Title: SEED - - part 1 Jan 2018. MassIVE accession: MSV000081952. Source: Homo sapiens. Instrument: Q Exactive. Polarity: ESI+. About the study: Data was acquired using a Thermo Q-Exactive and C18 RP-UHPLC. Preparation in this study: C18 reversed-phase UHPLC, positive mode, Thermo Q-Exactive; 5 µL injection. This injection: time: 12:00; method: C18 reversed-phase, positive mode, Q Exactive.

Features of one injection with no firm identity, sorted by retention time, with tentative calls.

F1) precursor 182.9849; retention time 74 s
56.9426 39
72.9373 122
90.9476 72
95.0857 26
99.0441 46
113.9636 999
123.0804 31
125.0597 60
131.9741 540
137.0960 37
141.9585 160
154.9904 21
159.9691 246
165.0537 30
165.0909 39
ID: Reads as inorganic or metal-containing ion. (p = 0.80)

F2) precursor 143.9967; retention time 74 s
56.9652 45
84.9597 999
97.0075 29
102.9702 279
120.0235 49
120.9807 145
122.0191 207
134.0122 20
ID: Reads as inorganic or metal-containing ion. (p = 0.80)

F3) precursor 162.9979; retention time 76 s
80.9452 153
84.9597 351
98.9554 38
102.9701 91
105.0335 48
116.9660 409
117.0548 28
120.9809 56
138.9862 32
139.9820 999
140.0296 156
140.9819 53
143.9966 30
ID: Reads as inorganic or metal-containing ion. A better scan would help confirm this. (p = 0.78)

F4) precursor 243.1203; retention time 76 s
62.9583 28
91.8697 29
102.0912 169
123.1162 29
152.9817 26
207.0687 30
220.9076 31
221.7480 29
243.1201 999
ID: Tentative composition C10H20NaO5+. Another ion of the same compound would help confirm this.

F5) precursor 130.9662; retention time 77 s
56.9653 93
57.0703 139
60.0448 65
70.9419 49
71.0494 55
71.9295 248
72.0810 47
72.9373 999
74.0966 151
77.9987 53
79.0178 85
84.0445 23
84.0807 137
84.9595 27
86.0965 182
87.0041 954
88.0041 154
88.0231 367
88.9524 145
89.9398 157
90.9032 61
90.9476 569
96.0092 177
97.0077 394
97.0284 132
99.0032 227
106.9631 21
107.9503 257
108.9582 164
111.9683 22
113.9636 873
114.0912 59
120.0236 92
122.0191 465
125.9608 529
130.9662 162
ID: Reads as iron adduct ion (FeC2H5NO2+). (p = 0.97)

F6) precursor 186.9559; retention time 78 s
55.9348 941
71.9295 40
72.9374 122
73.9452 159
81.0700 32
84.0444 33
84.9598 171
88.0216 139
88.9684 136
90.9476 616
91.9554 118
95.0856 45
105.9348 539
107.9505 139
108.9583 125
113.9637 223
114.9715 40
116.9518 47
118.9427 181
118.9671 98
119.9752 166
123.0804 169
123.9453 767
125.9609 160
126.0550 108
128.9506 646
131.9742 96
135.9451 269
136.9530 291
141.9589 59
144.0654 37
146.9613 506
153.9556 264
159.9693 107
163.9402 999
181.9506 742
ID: Reads as inorganic or metal-containing ion. (p = 0.80)

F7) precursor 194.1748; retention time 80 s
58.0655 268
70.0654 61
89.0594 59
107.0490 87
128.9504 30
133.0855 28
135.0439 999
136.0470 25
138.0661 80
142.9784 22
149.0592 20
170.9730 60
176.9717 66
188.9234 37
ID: No confident match or formula.

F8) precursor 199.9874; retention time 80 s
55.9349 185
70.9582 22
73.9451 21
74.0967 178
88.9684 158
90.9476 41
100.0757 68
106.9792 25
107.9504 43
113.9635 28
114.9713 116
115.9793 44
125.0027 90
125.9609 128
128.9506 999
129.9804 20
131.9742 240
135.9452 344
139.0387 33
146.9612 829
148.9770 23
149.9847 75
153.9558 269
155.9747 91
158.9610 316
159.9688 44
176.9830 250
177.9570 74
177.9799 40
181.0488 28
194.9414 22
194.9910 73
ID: Reads as inorganic or metal-containing ion. (p = 0.80)

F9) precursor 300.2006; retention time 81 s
89.0596 999 C4H9O2+
107.0705 27
133.0857 576 C6H13O3+
177.1121 176
195.1225 31
283.1744 386 C12H27O7+ (NH3 lost)
ID: [M+NH4]+ of C12H26O7; best candidate, uncertain: Hexaethylene glycol, OCCOCCOCCOCCOCCOCCO. Class: Organooxygen compounds. (p = 0.53).
Structure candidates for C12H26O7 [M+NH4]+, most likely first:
  Hexaethylene glycol, OCCOCCOCCOCCOCCOCCO: 0.53
  something else: 0.47

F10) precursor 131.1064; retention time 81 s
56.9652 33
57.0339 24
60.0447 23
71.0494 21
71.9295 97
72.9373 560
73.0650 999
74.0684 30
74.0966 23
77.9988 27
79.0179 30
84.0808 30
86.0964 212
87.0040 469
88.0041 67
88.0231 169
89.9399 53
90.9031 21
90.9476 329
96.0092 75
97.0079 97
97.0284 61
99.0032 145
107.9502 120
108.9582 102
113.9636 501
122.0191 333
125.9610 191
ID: Small ions: 86.0964 C5H12N+, 73.0650 C4H9O+.

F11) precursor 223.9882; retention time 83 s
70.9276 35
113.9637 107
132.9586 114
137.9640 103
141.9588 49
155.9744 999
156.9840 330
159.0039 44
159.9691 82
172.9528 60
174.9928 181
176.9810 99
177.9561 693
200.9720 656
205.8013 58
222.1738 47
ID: Reads as inorganic or metal-containing ion. (p = 0.80)

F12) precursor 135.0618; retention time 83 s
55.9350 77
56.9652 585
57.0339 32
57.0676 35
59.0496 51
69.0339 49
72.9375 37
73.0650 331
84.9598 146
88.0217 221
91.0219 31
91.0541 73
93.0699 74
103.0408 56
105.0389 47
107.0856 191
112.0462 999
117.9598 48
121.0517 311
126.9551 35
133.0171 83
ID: Not annotated.

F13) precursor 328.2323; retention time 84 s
70.0654 25
89.0597 999 C4H9O2+
133.0858 759 C6H13O3+
177.1120 253 C8H17O4+
195.1229 38
239.1492 23
283.1746 966 C12H27O7+ (C2H7N lost)
284.1769 67
328.2312 79 C14H34NO7+ precursor
ID: [M+NH4]+ of C14H30O7; best candidate, uncertain: CCOCCOCCOCCOCCOCCOCCO. Class: Organooxygen compounds. (p = 0.63).
Structure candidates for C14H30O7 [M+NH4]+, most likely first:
  CCOCCOCCOCCOCCOCCOCCO: 0.63
  something else: 0.37

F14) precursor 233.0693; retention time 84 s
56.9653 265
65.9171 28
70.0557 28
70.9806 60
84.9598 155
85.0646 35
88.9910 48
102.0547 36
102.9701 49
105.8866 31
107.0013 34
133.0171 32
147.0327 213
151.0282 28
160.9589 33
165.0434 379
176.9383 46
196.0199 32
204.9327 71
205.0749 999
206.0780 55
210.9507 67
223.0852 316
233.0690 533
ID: Reads as calcium adduct ion (CaC8H17O5+). (p = 0.78)

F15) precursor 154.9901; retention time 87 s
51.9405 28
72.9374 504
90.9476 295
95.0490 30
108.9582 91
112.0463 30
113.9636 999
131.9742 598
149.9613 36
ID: Reads as inorganic or metal-containing ion. (p = 0.80)
